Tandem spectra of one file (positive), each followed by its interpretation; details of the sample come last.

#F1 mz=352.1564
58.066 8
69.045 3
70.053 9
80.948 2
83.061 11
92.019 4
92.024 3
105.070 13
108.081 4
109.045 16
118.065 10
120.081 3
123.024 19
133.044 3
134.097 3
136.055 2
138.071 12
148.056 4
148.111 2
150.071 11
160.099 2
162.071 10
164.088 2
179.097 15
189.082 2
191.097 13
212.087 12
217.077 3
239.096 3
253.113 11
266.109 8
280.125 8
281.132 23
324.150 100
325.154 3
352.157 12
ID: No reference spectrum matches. No formula scored well. Low-mass fragments fit 118.065 C8H8N+, 105.070 C8H9+, 83.061 C4H7N2+. tR 21.8 min.

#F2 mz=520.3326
73.010 5
87.044 9 C4H7O2+
89.060 100 C4H9O2+
92.021 33
133.086 53 C6H13O3+
179.865 5
264.268 11 C18H34N+
428.326 5
503.304 50
520.332 21 precursor
ID: Tentatively undecaethylene glycol, OCCOCCOCCOCCOCCOCCOCCOCCOCCOCCOCCO (C22H46O12, [M+NH4]+). Likely class: Organooxygen compounds. tR 21.8 min.
Possible structures for C22H46O12 [M+NH4]+ (probability): undecaethylene glycol, OCCOCCOCCOCCOCCOCCOCCOCCOCCOCCOCCO, p=0.60; none of these, p=0.40

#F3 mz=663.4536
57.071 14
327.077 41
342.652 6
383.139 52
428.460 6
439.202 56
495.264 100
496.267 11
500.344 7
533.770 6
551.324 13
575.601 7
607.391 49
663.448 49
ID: Ion formula C42H64O4P+; adduct and structure open. A better scan would help confirm this. tR 21.9 min.

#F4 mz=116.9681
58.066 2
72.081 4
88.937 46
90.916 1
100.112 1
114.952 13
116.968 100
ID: Likely inorganic or metal-containing ion. tR 21.8 min.

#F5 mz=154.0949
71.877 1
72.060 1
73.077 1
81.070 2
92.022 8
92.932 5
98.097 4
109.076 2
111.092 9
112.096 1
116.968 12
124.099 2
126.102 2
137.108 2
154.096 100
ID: Ion formula C5H13N3NaO+; adduct and structure open. This ion alone may not settle the call. tR 21.8 min.

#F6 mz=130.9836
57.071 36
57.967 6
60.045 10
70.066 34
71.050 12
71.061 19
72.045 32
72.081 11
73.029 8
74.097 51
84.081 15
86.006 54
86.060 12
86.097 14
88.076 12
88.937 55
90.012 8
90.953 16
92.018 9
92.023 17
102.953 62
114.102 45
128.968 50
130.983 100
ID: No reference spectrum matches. No formula scored well. Mass differences fit C2H4 to 102.953, C3H6 to 88.937. tR 21.9 min.

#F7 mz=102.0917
53.003 18
58.066 14 C3H8N+ (loss of C2H4O)
59.050 100 C3H7O+ (loss of C2H5N)
60.045 13 C2H6NO+ (loss of C3H6)
60.053 7
60.081 3
61.029 31
72.081 6 C4H10N+ (loss of CH2O)
74.097 35 C4H12N+ (loss of CO)
84.081 4
84.089 4
102.092 12 precursor
ID: Tentative composition C5H12NO+. tR 21.8 min.

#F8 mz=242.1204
93.057 3
98.976 15
106.065 34 C7H8N+ (loss of C5H12O2S)
107.866 2
116.986 9
122.902 2
125.012 2
181.025 3
196.079 4 C10H14NOS+ (loss of C2H6O)
214.090 5 C10H16NO2S+ (loss of C2H4)
242.120 100 precursor
ID: Tentative composition C12H20NO2S+. The call may need more than this one scan. tR 21.8 min.

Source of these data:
Organism: Homo sapiens
MS platform: Q-Exactive MS
Study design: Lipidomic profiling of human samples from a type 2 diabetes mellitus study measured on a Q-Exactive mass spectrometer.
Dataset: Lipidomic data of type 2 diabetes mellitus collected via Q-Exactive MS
Tags: metabolomics
